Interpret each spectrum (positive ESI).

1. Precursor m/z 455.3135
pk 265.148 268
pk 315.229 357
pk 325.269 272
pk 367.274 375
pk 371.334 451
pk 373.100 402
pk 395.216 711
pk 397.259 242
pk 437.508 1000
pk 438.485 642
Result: Ion formula probably C27H44NaO4+. This ion alone may not settle the call. tR 83.6 min.

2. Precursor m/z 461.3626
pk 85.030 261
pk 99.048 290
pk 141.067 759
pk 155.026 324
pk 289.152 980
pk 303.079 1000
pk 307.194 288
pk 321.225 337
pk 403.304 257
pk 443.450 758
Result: Ion formula probably C29H49O4+. A better scan would help confirm this. Much of the strong signal is not assigned to this ion. tR 83.1 min.

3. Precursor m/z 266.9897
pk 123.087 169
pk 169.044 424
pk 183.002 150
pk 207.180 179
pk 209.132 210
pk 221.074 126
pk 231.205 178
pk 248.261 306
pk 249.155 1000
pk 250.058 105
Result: Reads as inorganic or metal-containing ion. A better scan would help confirm this. Confidence 0.78. tR 81.9 min.

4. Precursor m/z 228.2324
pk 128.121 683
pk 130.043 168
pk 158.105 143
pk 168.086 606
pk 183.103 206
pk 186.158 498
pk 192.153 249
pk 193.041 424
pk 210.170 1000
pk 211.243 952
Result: Ion formula probably C14H30NO+. A better scan would help confirm this. Much of the strong signal is not assigned to this ion. tR 82.2 min.

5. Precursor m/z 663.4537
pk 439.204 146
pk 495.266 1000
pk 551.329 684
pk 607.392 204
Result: Tentatively Tris(2,4-di-tert-butylphenyl)phosphate, CC(C)(C)c1ccc(OP(=O)(Oc2ccc(C(C)(C)C)cc2C(C)(C)C)Oc2ccc(C(C)(C)C)cc2C(C)(C)C)c(C(C)(C)C)c1 (C42H63O4P, [M+H]+). Confidence 0.54. tR 83.7 min.
Fragment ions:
- 607.392: C38H56O4P+ (loss of C4H8)
- 551.329: C34H48O4P+ (loss of C8H16)
- 495.266: C30H40O4P+ (loss of C12H24)
- 439.204: C26H32O4P+
Chance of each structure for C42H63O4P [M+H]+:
- Tris(2,4-di-tert-butylphenyl)phosphate, CC(C)(C)c1ccc(OP(=O)(Oc2ccc(C(C)(C)C)cc2C(C)(C)C)Oc2ccc(C(C)(C)C)cc2C(C)(C)C)c(C(C)(C)C)c1 (0.54)
- tris(3,5-ditert-butylphenyl) phosphate, CC(C)(C)c1cc(OP(=O)(Oc2cc(C(C)(C)C)cc(C(C)(C)C)c2)Oc2cc(C(C)(C)C)cc(C(C)(C)C)c2)cc(C(C)(C)C)c1 (0.04)
- other (0.42)

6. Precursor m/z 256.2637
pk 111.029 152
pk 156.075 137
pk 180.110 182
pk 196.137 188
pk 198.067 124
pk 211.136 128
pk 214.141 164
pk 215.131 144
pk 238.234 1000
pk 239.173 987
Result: Ion formula probably C16H34NO+. A better scan would help confirm this. tR 82.0 min.

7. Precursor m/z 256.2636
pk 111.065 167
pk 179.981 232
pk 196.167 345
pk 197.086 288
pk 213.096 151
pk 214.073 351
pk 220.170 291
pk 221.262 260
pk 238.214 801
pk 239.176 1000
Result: Ion formula probably C16H34NO+. Much of the strong signal is not assigned to this ion. tR 83.0 min.

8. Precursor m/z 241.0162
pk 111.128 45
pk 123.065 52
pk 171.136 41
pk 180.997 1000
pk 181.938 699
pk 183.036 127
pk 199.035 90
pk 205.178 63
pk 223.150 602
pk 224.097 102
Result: Reads as inorganic or metal-containing ion. A better scan would help confirm this. Confidence 0.78. tR 83.8 min.

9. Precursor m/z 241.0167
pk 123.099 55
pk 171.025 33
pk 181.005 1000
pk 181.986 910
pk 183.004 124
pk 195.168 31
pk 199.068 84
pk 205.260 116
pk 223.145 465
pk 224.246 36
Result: Reads as inorganic or metal-containing ion. A better scan would help confirm this. Confidence 0.78. tR 81.9 min.

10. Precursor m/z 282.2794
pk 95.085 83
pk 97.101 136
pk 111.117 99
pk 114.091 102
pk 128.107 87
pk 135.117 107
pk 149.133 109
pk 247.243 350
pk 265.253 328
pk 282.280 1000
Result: A weak lead: FA 18:1 amide, C18H35NO, [M+H]+. Confidence 0.61. tR 82.3 min.
Fragment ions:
- 282.280: precursor
- 265.253: C18H33O+ (loss of NH3)
- 247.243: C18H31+ (loss of H2O + NH3)
- 149.133: C11H17+ (loss of C7H19NO)
- 135.117: C10H15+ (loss of C8H21NO)
- 128.107: C7H14NO+ (loss of C11H22)
- 114.091: C6H12NO+ (loss of C12H24)
- 111.117: C8H15+ (loss of C10H21NO)
- 97.101: C7H13+ (loss of C11H23NO)
- 95.085: C7H11+ (loss of C11H25NO)

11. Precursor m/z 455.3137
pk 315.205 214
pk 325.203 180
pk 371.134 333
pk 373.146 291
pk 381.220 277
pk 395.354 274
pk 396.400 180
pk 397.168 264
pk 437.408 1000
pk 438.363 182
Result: Ion formula probably C27H44NaO4+. This ion alone may not settle the call. tR 82.6 min.

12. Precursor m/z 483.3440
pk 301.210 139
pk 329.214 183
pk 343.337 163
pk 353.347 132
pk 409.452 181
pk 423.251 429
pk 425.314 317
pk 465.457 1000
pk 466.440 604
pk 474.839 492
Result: Ion formula probably C29H48NaO4+. This ion alone may not settle the call. tR 83.4 min.

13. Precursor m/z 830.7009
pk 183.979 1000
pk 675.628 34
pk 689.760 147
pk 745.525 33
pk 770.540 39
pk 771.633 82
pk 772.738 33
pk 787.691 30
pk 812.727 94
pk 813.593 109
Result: Ion formula probably C48H97NO7P+. A better scan would help confirm this. tR 82.0 min.

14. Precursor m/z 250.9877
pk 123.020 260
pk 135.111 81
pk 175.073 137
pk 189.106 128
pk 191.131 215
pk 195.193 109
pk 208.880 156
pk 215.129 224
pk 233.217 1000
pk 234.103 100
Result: Reads as inorganic or metal-containing ion. A better scan would help confirm this. Confidence 0.78. tR 83.4 min.

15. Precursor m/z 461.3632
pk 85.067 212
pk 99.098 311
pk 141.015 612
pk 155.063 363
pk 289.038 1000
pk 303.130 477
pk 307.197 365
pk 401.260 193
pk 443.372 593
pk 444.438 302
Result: Ion formula probably C29H49O4+. A better scan would help confirm this. Much of the strong signal is not assigned to this ion. tR 82.1 min.

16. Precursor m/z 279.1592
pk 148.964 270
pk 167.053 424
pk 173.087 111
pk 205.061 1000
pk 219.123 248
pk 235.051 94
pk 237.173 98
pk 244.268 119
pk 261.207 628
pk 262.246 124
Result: Composition C16H23O4+; not identified further. A better scan would help confirm this. Much of the strong signal is not assigned to this ion. tR 83.8 min.

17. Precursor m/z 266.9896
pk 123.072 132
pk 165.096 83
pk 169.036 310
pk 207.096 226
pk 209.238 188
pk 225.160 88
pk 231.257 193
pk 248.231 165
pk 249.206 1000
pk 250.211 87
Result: Reads as inorganic or metal-containing ion. A better scan would help confirm this. Confidence 0.78. tR 82.9 min.

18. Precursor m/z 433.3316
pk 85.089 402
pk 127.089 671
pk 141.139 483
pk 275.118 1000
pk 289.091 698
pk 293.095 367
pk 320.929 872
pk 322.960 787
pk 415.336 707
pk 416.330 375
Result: Ion formula probably C27H45O4+. A better scan would help confirm this. Much of the strong signal is not assigned to this ion. tR 82.7 min.

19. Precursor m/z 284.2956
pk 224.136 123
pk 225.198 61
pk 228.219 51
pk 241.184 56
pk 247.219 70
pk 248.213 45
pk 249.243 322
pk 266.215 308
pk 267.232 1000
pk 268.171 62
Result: Ion formula probably C18H38NO+. A better scan would help confirm this. Much of the strong signal is not assigned to this ion. tR 82.4 min.

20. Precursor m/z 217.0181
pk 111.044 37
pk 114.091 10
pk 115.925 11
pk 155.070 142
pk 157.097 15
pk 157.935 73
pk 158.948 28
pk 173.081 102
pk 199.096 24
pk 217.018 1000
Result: By mass alone: 111.044 C6H7O2+. tR 83.8 min.

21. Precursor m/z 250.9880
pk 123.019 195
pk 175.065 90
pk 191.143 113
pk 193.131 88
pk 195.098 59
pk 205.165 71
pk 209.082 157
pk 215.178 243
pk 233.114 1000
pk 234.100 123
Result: Reads as inorganic or metal-containing ion. A better scan would help confirm this. Confidence 0.78. tR 82.4 min.

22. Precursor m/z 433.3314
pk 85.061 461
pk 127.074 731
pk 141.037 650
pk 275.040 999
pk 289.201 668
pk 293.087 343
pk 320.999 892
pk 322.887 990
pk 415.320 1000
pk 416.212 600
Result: Ion formula probably C27H45O4+. Much of the strong signal is not assigned to this ion. tR 83.7 min.

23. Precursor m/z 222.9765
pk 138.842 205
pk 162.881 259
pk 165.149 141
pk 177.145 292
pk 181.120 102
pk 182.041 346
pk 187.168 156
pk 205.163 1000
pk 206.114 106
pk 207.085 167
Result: Reads as inorganic or metal-containing ion. A better scan would help confirm this. Confidence 0.78. tR 83.1 min.

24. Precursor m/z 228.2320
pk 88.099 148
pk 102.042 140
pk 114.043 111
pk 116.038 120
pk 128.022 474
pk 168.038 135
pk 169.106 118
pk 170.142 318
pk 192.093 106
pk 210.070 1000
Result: Ion formula probably C14H30NO+. A better scan would help confirm this. Much of the strong signal is not assigned to this ion. tR 83.2 min.

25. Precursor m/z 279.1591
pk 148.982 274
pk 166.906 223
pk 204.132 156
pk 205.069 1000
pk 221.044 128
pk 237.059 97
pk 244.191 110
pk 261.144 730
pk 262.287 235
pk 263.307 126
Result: Ion formula probably C16H23O4+. Much of the strong signal is not assigned to this ion. tR 82.8 min.

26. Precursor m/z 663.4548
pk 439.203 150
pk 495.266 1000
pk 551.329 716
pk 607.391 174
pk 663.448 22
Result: Tentatively Tris(2,4-di-tert-butylphenyl)phosphate, CC(C)(C)c1ccc(OP(=O)(Oc2ccc(C(C)(C)C)cc2C(C)(C)C)Oc2ccc(C(C)(C)C)cc2C(C)(C)C)c(C(C)(C)C)c1 (C42H63O4P, [M+H]+). Confidence 0.54. tR 82.7 min.
Fragment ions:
- 663.448: precursor
- 607.391: C38H56O4P+ (loss of C4H8)
- 551.329: C34H48O4P+ (loss of C8H16)
- 495.266: C30H40O4P+ (loss of C12H24)
- 439.203: C26H32O4P+
Chance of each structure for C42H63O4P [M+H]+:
- Tris(2,4-di-tert-butylphenyl)phosphate, CC(C)(C)c1ccc(OP(=O)(Oc2ccc(C(C)(C)C)cc2C(C)(C)C)Oc2ccc(C(C)(C)C)cc2C(C)(C)C)c(C(C)(C)C)c1 (0.54)
- tris(3,5-ditert-butylphenyl) phosphate, CC(C)(C)c1cc(OP(=O)(Oc2cc(C(C)(C)C)cc(C(C)(C)C)c2)Oc2cc(C(C)(C)C)cc(C(C)(C)C)c2)cc(C(C)(C)C)c1 (0.04)
- other (0.42)

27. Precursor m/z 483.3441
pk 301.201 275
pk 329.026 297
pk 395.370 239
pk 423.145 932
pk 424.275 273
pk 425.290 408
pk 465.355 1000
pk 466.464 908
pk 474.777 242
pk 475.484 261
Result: Ion formula probably C29H48NaO4+. This ion alone may not settle the call. tR 82.4 min.

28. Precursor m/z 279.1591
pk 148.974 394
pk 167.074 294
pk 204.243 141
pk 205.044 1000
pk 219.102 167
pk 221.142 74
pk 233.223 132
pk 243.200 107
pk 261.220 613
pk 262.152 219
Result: Ion formula probably C16H23O4+. Much of the strong signal is not assigned to this ion. tR 81.8 min.

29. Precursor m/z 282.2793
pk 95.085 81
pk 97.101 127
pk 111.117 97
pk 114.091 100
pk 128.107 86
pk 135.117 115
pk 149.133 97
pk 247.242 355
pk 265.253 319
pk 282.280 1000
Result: A weak lead: FA 18:1 amide, C18H35NO, [M+H]+. Confidence 0.61. tR 83.3 min.
Fragment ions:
- 282.280: precursor
- 265.253: C18H33O+ (loss of NH3)
- 247.242: C18H31+ (loss of H2O + NH3)
- 149.133: C11H17+ (loss of C7H19NO)
- 135.117: C10H15+ (loss of C8H21NO)
- 128.107: C7H14NO+ (loss of C11H22)
- 114.091: C6H12NO+ (loss of C12H24)
- 111.117: C8H15+ (loss of C10H21NO)
- 97.101: C7H13+ (loss of C11H23NO)
- 95.085: C7H11+ (loss of C11H25NO)

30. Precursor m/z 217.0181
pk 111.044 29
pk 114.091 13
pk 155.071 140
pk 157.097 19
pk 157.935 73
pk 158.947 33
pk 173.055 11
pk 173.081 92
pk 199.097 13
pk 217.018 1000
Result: By mass alone: 111.044 C6H7O2+. tR 82.8 min.

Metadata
Sample origin: Homo sapiens
Instrument: LTQ Orbitrap Velos
Study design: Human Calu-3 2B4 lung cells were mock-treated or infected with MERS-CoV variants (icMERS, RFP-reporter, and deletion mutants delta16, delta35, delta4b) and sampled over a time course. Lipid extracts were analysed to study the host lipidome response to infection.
Method: lipidomics, positive mode
Treatment: mock infection
Material: Calu-3 2B4 cells
Time: 18 hours
Dataset: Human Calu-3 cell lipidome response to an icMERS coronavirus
